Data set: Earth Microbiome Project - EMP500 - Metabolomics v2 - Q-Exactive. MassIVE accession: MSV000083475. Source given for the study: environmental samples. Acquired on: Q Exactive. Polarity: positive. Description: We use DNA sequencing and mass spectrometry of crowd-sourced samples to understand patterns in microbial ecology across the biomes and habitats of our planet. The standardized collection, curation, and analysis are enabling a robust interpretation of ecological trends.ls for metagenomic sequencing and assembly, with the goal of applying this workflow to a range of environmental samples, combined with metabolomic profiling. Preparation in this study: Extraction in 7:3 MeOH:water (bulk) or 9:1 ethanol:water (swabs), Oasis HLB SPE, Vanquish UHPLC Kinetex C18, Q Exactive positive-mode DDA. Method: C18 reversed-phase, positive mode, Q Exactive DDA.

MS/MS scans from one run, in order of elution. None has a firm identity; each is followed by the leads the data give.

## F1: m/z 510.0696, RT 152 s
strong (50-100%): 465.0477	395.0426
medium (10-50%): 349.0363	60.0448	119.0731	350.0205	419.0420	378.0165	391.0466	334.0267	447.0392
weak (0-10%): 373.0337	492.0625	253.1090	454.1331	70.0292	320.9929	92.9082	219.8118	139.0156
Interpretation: Neutral losses: CH3NO to 465.0477. By mass alone: 70.0292 C3H4NO+, 60.0448 C2H6NO+.

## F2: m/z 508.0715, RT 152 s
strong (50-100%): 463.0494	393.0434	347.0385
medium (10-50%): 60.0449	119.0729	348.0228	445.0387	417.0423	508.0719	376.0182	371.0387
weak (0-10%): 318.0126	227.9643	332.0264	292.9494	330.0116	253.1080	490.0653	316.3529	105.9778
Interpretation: Neutral losses: CH3NO to 463.0494.

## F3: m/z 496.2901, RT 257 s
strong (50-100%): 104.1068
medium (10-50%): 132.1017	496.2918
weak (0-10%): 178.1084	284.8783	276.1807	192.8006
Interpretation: Best ion formula, uncertain: C26H42NO8+. Another ion of the same compound would help confirm this.
Assigned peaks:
m/z 104.1068 C5H14NO+
m/z 132.1017 C6H14NO2+
m/z 496.2918 C26H42NO8+ precursor

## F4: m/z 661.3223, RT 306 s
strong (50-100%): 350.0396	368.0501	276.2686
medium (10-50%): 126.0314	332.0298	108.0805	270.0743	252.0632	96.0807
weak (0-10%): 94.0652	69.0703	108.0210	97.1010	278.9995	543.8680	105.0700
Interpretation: By mass alone: 108.0805 C7H10N+, 97.1010 C7H13+, 96.0807 C6H10N+, 94.0652 C6H8N+, 69.0703 C5H9+.

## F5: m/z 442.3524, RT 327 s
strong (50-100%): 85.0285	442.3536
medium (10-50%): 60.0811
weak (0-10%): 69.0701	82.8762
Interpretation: Probably CAR 18:1;O, C25H47NO5, as [M+H]+.
Assigned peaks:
m/z 60.0811 C3H10N+
m/z 69.0701 C5H9+
m/z 85.0285 C4H5O2+
m/z 442.3536 C25H48NO5+ precursor

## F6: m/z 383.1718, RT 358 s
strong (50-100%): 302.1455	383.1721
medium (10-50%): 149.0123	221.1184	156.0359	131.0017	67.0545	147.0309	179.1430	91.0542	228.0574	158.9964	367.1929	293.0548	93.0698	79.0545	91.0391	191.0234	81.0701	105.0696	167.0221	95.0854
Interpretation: Neutral losses: C6H10O5 to 221.1184. By mass alone: 105.0696 C8H9+, 95.0854 C7H11+, 93.0698 C7H9+, 91.0542 C7H7+, 91.0391 C3H7O3+, 81.0701 C6H9+, 79.0545 C6H7+, 67.0545 C5H7+.

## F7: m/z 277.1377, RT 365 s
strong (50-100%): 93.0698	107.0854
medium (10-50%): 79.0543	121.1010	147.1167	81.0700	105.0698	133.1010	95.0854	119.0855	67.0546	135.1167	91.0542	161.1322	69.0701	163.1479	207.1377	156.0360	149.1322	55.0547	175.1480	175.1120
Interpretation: By mass alone: 163.1479 C12H19+, 161.1322 C12H17+, 149.1322 C11H17+, 147.1167 C11H15+, 135.1167 C10H15+, 133.1010 C10H13+, 121.1010 C9H13+, 119.0855 C9H11+, 107.0854 C8H11+, 105.0698 C8H9+, 95.0854 C7H11+, 93.0698 C7H9+, 91.0542 C7H7+, 81.0700 C6H9+, 79.0543 C6H7+, 69.0701 C5H9+, 67.0546 C5H7+.

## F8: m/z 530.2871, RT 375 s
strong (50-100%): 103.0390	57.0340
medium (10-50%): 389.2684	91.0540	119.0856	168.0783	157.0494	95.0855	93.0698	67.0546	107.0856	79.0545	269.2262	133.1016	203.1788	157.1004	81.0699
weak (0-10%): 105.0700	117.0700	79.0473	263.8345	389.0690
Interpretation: Best ion formula, uncertain: C26H45NO8P+.
Assigned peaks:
m/z 57.0340 C3H5O+
m/z 67.0546 C5H7+
m/z 79.0545 C6H7+
m/z 81.0699 C6H9+
m/z 91.0540 C7H7+
m/z 93.0698 C7H9+
m/z 95.0855 C7H11+
m/z 103.0390 C4H7O3+
m/z 105.0700 C8H9+
m/z 107.0856 C8H11+
m/z 117.0700 C9H9+
m/z 119.0856 C9H11+
m/z 133.1016 C10H13+
m/z 157.0494 C7H9O4+
m/z 157.1004 C12H13+
m/z 168.0783 C5H15NO3P+
m/z 203.1788 C15H23+
m/z 269.2262 C20H29+
m/z 389.2684 C24H37O4+ (loss of C2H8NO4P)

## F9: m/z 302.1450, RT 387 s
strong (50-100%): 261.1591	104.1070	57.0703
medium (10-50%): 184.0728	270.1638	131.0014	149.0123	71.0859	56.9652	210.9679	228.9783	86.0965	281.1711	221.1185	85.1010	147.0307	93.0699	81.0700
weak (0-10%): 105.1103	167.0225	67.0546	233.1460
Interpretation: By mass alone: 104.1070 C5H14NO+, 93.0699 C7H9+, 86.0965 C5H12N+, 85.1010 C6H13+, 81.0700 C6H9+, 71.0859 C5H11+, 67.0546 C5H7+, 57.0703 C4H9+.
